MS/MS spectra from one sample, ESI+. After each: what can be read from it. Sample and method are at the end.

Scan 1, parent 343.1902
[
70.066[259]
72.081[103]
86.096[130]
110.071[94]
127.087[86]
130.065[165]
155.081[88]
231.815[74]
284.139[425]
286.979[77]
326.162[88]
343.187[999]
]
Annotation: Tentative composition C17H23N6O2+. This scan alone may not settle the call. Retention 71 s.
Annotated peaks: 343.187 precursor; 326.162 C17H20N5O2+; 284.139 C16H18N3O2+; 155.081 C7H11N2O2+; 130.065 C9H8N+; 127.087 C6H11N2O+; 110.071 C5H8N3+; 86.096 C5H12N+; 72.081 C4H10N+; 70.066 C4H8N+
Ranked candidates for C17H22N6O2 [M+H]+: NC(N)=NCCCC1NC(=O)C(Cc2c[nH]c3ccccc23)NC1=O 0.27; not listed 0.73

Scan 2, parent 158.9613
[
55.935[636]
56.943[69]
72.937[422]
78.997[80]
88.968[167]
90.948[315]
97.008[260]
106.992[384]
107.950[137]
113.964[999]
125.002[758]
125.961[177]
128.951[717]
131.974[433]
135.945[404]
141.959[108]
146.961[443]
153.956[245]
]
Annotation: Likely inorganic or metal-containing ion. Retention 60 s.

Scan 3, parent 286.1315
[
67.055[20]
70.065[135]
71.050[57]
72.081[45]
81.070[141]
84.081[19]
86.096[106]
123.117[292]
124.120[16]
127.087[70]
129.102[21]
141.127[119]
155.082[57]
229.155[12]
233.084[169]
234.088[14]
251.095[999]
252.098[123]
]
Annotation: Tentative composition C10H24NO6S+. Retention 87 s.
Annotated peaks: 251.095 C10H19O5S+; 233.084 C10H17O4S+; 141.127 C9H17O+; 123.117 C9H15+; 81.070 C6H9+; 71.050 C4H7O+

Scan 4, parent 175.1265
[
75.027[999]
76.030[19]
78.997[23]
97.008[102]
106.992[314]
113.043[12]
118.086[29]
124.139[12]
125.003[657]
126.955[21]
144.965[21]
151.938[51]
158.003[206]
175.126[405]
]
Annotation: C8H19N2S+; most likely C8H18N2S as [M+H]+. No structure assigned. Retention 71 s.

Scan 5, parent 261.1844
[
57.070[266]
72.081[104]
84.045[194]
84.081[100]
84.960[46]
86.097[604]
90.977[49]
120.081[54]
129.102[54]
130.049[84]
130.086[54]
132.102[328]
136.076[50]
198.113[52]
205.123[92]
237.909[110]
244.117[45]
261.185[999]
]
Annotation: Mass differences fit C4H8 to 205.123. By mass alone: 86.097 C5H12N+, 84.081 C5H10N+, 72.081 C4H10N+, 57.070 C4H9+. Possible markers: 86.097 (leucine or isoleucine immonium), 84.081 (lysine or pipecolate immonium). Retention 67 s.

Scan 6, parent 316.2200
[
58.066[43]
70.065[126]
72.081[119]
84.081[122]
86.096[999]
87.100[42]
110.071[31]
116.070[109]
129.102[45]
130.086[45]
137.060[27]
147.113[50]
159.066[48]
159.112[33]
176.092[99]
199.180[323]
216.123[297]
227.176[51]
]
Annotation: By mass alone: 116.070 C5H10NO2+, 86.096 C5H12N+, 84.081 C5H10N+, 72.081 C4H10N+, 70.065 C4H8N+. Possible markers: 86.096 (leucine or isoleucine immonium). Retention 91 s.

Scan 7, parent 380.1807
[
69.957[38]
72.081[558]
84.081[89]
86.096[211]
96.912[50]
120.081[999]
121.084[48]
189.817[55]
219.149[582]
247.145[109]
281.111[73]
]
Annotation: Tentatively Val-Phe-Asp, CC(C)C(N)C(=O)NC(Cc1ccccc1)C(=O)NC(CC(=O)O)C(=O)O or a related isomer (C18H25N3O6, [M+H]+). Retention 87 s.
Annotated peaks: 247.145 C14H19N2O2+; 219.149 C13H19N2O+; 120.081 C8H10N+; 86.096 C5H12N+; 84.081 C5H10N+; 72.081 C4H10N+
Ranked candidates for C18H25N3O6 [M+H]+: Val-Phe-Asp, CC(C)C(N)C(=O)NC(Cc1ccccc1)C(=O)NC(CC(=O)O)C(=O)O 0.63; not listed 0.37

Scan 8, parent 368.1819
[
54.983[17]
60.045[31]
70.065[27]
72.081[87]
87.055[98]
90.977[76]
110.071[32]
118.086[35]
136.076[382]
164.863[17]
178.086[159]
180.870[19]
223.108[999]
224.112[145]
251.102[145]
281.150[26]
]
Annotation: [M+H]+ of C17H25N3O6; probably Ser-Tyr-Val, CC(C)C(NC(=O)C(Cc1ccc(O)cc1)NC(=O)C(N)CO)C(=O)O or a near isomer. Likely class: Carboxylic acids and derivatives. Retention 88 s.
Annotated peaks: 251.102 C12H15N2O4+; 223.108 C11H15N2O3+; 178.086 C10H12NO2+; 136.076 C8H10NO+; 87.055 C3H7N2O+; 72.081 C4H10N+
Ranked candidates for C17H25N3O6 [M+H]+: Ser-Tyr-Val, CC(C)C(NC(=O)C(Cc1ccc(O)cc1)NC(=O)C(N)CO)C(=O)O 0.74; Tyr-Ser-Val, CC(C)C(NC(=O)C(CO)NC(=O)C(N)Cc1ccc(O)cc1)C(=O)O 0.07; not listed 0.19

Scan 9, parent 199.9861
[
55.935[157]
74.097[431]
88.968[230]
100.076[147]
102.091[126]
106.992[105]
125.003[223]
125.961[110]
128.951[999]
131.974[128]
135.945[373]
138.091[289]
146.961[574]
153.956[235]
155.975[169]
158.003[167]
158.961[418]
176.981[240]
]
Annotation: Likely inorganic or metal-containing ion. Retention 92 s.

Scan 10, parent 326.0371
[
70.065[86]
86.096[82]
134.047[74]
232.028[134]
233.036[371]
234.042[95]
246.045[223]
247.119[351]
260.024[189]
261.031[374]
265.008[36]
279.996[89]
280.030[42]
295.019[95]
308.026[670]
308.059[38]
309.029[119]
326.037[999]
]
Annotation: [M+H]+ of C11H11N5O3S2, probably Urothion, CSc1c(C(O)CO)sc2nc3nc(N)[nH]c(=O)c3nc12. Retention 88 s.
Annotated peaks: 326.037 precursor; 308.026 C11H10N5O2S2+; 295.019 C10H9N5O2S2+•; 280.030 C10H10N5OS2+; 279.996 C9H6N5O2S2+; 261.031 C10H7N5O2S+•; 260.024 C10H6N5O2S+; 246.045 C10H8N5OS+; 232.028 C9H6N5OS+; 70.065 C4H8N+
Ranked candidates for C11H11N5O3S2 [M+H]+: Urothion, CSc1c(C(O)CO)sc2nc3nc(N)[nH]c(=O)c3nc12 0.75; not listed 0.25

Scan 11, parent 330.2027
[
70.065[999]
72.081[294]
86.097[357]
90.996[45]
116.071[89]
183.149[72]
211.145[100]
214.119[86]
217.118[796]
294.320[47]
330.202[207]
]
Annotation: Tentatively Ile-Pro-Thr, CCC(C)C(N)C(=O)N1CCCC1C(=O)NC(C(=O)O)C(C)O or a related isomer (C15H27N3O5, [M+H]+). Likely class: Carboxylic acids and derivatives. Retention 72 s.
Annotated peaks: 330.202 precursor; 217.118 C9H17N2O4+; 214.119 C9H16N3O3+; 211.145 C11H19N2O2+; 183.149 C10H19N2O+; 116.071 C5H10NO2+; 86.097 C5H12N+; 72.081 C4H10N+; 70.065 C4H8N+
Ranked candidates for C15H27N3O5 [M+H]+: Ile-Pro-Thr, CCC(C)C(N)C(=O)N1CCCC1C(=O)NC(C(=O)O)C(C)O 0.60; Leu-Pro-Thr, CC(C)CC(N)C(=O)N1CCCC1C(=O)NC(C(=O)O)C(C)O 0.12; not listed 0.28

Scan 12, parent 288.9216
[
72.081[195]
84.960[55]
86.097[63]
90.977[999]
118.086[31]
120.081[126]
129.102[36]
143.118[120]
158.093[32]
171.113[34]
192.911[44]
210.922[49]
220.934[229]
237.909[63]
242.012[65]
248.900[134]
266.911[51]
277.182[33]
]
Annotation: Likely inorganic or metal-containing ion. Retention 78 s.

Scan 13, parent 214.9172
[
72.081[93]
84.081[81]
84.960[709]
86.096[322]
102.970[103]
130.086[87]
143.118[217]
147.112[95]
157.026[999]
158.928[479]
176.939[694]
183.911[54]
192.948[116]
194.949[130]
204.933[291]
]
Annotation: Likely inorganic or metal-containing ion. Retention 74 s.

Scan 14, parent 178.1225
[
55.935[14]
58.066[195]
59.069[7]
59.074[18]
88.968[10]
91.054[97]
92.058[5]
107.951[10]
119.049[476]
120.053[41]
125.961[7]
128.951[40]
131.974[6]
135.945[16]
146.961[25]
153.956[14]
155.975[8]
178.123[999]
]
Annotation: [M]+ of C11H16NO, probably trimethyl(phenacyl)azanium, C[N+](C)(C)CC(=O)c1ccccc1. This scan alone may not settle the call. Retention 59 s.
Annotated peaks: 178.123 precursor; 119.049 C8H7O+; 91.054 C7H7+; 58.066 C3H8N+ dimethyliminium
Ranked candidates for C11H16NO [M]+: trimethyl(phenacyl)azanium, C[N+](C)(C)CC(=O)c1ccccc1 0.72; not listed 0.28

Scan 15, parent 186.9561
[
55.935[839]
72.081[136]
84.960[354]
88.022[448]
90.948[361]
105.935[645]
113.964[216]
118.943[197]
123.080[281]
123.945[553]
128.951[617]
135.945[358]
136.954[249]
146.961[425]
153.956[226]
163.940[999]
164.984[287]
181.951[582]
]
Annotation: Likely inorganic or metal-containing ion. Retention 96 s.

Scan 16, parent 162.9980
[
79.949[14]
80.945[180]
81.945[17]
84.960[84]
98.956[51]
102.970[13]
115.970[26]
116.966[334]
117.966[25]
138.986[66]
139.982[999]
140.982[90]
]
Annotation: Likely inorganic or metal-containing ion. Retention 65 s.

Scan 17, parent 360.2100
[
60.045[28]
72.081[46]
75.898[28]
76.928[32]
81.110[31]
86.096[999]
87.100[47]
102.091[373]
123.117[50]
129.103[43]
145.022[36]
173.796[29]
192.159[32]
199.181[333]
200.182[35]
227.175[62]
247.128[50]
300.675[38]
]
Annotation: Tentatively Leu-Ile-Asp, CCC(C)C(NC(=O)C(N)CC(C)C)C(=O)NC(CC(=O)O)C(=O)O or a related isomer (C16H29N3O6, [M+H]+). Retention 84 s.
Annotated peaks: 247.128 C10H19N2O5+; 227.175 C12H23N2O2+; 199.181 C11H23N2O+; 129.103 C6H13N2O+; 123.117 C9H15+; 102.091 C5H12NO+; 86.096 C5H12N+; 72.081 C4H10N+

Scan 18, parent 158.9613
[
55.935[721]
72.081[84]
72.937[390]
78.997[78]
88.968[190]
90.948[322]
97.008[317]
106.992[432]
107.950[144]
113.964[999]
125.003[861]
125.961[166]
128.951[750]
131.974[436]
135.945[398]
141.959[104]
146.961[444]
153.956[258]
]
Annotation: Likely inorganic or metal-containing ion. Retention 80 s.

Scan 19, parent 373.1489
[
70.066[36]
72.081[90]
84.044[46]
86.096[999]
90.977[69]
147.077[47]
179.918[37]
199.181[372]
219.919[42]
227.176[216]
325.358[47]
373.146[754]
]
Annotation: By mass alone: 86.096 C5H12N+, 72.081 C4H10N+. Possible markers: 86.096 (leucine or isoleucine immonium). Retention 79 s.

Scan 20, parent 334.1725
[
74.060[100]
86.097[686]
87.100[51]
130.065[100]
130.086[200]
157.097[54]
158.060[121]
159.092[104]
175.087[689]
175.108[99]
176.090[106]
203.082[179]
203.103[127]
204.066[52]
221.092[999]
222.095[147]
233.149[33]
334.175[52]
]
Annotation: Tentative composition C15H25N3NaO4+. This ion alone may not settle the call. Retention 71 s.
Annotated peaks: 334.175 precursor; 203.103 C8H15N2O4+; 175.108 C7H15N2O3+; 175.087 C10H11N2O+; 159.092 C10H11N2+; 158.060 C10H8NO+; 157.097 C7H13N2O2+; 130.086 C6H12NO2+; 130.065 C9H8N+; 86.097 C5H12N+; 74.060 C3H8NO+

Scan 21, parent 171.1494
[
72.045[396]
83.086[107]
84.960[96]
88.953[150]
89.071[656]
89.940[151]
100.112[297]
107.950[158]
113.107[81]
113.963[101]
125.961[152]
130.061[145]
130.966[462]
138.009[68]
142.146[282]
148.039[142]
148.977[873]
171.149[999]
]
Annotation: C9H19N2O+; most likely C9H18N2O as [M+H]+. No structure assigned. Retention 97 s.

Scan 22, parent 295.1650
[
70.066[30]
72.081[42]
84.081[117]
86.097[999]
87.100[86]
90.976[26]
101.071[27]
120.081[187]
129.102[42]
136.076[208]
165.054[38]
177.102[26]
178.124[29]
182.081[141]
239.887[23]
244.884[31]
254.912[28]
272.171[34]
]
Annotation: Tentatively H-Leu-Tyr-OH, CC(C)CC(N)C(=O)NC(Cc1ccc(O)cc1)C(=O)O or a related isomer (C15H22N2O4, [M+H]+). Likely class: Carboxylic acids and derivatives. Retention 86 s.
Annotated peaks: 182.081 C9H12NO3+; 136.076 C8H10NO+; 129.102 C6H13N2O+; 120.081 C8H10N+; 86.097 C5H12N+; 84.081 C5H10N+; 72.081 C4H10N+
Ranked candidates for C15H22N2O4 [M+H]+: H-Leu-Tyr-OH, CC(C)CC(N)C(=O)NC(Cc1ccc(O)cc1)C(=O)O 0.62; Ile-Tyr, CCC(C)C(N)C(=O)NC(Cc1ccc(O)cc1)C(=O)O 0.11; not listed 0.27

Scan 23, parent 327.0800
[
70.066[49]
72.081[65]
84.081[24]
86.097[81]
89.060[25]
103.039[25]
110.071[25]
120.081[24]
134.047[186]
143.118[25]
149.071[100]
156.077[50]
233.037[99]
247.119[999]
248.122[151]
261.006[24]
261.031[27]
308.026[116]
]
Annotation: By mass alone: 86.097 C5H12N+, 72.081 C4H10N+. Retention 95 s.

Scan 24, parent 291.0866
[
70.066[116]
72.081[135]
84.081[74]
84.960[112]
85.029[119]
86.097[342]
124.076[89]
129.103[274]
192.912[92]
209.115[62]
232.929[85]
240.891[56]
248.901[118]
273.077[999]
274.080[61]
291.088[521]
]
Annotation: Mass differences fit H2O to 273.077. By mass alone: 86.097 C5H12N+, 85.029 C4H5O2+, 84.081 C5H10N+, 72.081 C4H10N+, 70.066 C4H8N+. Possible markers: 86.097 (leucine or isoleucine immonium). Retention 87 s.

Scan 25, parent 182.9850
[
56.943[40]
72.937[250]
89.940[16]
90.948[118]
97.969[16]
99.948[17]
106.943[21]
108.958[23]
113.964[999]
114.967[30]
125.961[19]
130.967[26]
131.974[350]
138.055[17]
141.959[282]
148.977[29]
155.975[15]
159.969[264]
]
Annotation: Likely inorganic or metal-containing ion. Retention 89 s.

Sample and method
Organism: Mus musculus
Mass spectrometer: Q Exactive
Preparation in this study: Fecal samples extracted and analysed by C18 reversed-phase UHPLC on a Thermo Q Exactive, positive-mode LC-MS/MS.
Sample metadata: medium: high-fat diet; latitude and longitude as deposited: 42.06 N, 87.67 W; time: day 4 of sleep disruption; treatment: sleep disruption; method: C18 RP UHPLC, Q Exactive, positive mode; material: feces; strain: C57BL/6N
Dataset: ONR MouseStudy
